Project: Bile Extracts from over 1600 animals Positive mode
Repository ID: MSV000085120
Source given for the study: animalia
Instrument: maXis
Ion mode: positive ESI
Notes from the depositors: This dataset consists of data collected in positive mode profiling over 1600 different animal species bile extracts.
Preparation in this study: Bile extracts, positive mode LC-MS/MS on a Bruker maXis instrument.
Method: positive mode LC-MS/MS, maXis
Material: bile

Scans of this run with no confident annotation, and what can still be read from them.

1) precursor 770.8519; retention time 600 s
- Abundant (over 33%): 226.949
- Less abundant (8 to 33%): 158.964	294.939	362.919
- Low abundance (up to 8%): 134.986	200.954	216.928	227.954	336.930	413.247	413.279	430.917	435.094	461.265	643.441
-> Probably not a sample metabolite as such: salt cluster ion, C11H7O18F6Na10+. (p = 0.90)

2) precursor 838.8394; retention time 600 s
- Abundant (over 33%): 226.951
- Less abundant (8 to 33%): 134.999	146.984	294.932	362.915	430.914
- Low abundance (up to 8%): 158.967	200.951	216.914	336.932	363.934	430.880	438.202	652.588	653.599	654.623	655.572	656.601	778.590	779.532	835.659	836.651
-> Probably not a sample metabolite as such: salt cluster ion, C12H8O20F6Na11+. A better scan would help confirm this. (p = 0.81)

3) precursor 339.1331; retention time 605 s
- Abundant (over 33%): 279.071 [C14H10F3N2O+ (C3H8O lost)]	297.086 [C14H12F3N2O2+ (C3H6 lost)]
- Less abundant (8 to 33%): 135.004	280.081	298.083
- Low abundance (up to 8%): 264.043	277.054	278.081	281.088
-> Tentative composition C17H18F3N2O2+. (p = 0.65).
Candidates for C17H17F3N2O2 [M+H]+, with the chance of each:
  Cc1c(Nc2ncccc2C(=O)OC(C)C)cccc1C(F)(F)F, p=0.24
  none of these, p=0.76

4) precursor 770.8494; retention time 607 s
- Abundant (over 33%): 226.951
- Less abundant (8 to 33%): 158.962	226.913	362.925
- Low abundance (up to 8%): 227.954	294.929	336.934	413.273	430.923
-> Probably not a sample metabolite as such: salt cluster ion, C11H7O18F6Na10+. (p = 0.90)

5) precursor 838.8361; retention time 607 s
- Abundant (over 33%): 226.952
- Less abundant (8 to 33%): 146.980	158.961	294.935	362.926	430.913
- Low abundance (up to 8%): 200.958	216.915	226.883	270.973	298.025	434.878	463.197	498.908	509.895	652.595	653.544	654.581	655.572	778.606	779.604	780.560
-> Probably not a sample metabolite as such: salt cluster ion, C12H8O20F6Na11+. (p = 0.89)

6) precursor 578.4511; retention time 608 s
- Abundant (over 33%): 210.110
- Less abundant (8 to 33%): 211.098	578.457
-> Formula candidates: C33H60N3O5+ (77% of fragment height). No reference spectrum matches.

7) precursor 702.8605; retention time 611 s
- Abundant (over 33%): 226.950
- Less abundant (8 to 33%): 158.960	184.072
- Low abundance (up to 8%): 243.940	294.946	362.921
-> Probably not a sample metabolite as such: salt cluster ion, C7H14O21P2Na9+. A better scan would help confirm this. (p = 0.73)

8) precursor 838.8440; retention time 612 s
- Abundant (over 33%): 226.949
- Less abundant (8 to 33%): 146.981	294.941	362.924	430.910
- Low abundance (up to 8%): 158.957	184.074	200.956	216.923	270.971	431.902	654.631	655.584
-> Probably not a sample metabolite as such: salt cluster ion, C12H8O20F6Na11+. (p = 0.89)
